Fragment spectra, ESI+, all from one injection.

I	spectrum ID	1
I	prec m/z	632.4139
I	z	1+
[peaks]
[632.4147, 1000] <precursor>; [293.1728, 273] <C15H26NaO4+>; [572.3932, 158] <C32H55NNaO6+ loss of C2H4O2>; [211.0970, 156] <C11H15O4+>; [266.1393, 148] <C14H20NO4+>
[308.1489, 74] <C16H22NO5+>; [460.2679, 68] <C24H39NNaO6+>; [244.1343, 58] <C15H18NO2+>; [193.0867, 57] <C11H13O3+>; [516.3294, 57] <C28H47NNaO6+>
[271.1191, 51] <C14H18NNaO3+•>; [216.1381, 47] <C14H18NO+>; [262.1449, 26] <C15H20NO3+>; [252.0962, 24]; [175.0763, 24] <C11H11O2+>
[169.0472, 22] <C6H10NaO4+>; [251.0924, 21] <C13H15O5+>; [253.1057, 19] <C11H18NaO5+>; [257.1019, 17] <C12H17O6+>; [223.0945, 16] <C10H16NaO4+>
[520.2899, 16] <C26H43NNaO8+>; [239.0927, 16] <C12H15O5+>
//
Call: Best ion formula, uncertain: C34H59NNaO8+. This ion alone may not settle the call. Confidence 0.82. Eluted at 11.5 min.

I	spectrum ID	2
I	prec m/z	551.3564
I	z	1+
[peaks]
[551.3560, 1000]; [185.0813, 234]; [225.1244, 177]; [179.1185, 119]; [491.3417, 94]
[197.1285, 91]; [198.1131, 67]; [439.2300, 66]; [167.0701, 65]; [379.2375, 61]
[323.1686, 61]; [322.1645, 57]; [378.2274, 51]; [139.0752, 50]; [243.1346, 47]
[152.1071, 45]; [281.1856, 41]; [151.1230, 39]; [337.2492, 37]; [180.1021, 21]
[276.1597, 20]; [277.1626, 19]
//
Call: Ion formula C29H52NaO8+; adduct and structure open. This scan alone may not settle the call. Eluted at 11.5 min.

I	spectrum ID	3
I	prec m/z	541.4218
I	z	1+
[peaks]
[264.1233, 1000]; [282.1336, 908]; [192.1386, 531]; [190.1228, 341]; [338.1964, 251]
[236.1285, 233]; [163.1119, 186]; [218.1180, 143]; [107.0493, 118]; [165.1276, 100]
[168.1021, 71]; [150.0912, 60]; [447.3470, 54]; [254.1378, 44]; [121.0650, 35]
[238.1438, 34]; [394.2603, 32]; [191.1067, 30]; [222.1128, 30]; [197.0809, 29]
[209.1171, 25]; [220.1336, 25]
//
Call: Formula candidates: C30H57N2O6+ (89% of fragment height). If right, neutral C30H53NO6, [M+NH4]+. If C30H57N2O6+: assigned ions: 447.3470 C28H47O4+, 282.1336 C14H20NO5+, 264.1233 C14H18NO4+, 236.1285 C13H18NO3+, 218.1180 C13H16NO2+, 192.1386 C12H18NO+, 190.1228 C12H16NO+, 168.1021 C9H14NO2+, 165.1276 C11H17O+, 163.1119 C11H15O+, 150.0912 C9H12NO+, 107.0493 C7H7O+. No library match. Eluted at 11.5 min.

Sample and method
Acquired on: Q-Exactive
Study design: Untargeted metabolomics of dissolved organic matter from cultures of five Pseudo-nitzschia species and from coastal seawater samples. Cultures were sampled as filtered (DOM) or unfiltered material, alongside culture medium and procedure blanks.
Sample metadata: extract: filtered (DOM); material: culture dissolved organic matter; run type: medium control
Project: Pseudonitzschia Metabolomes
MassIVE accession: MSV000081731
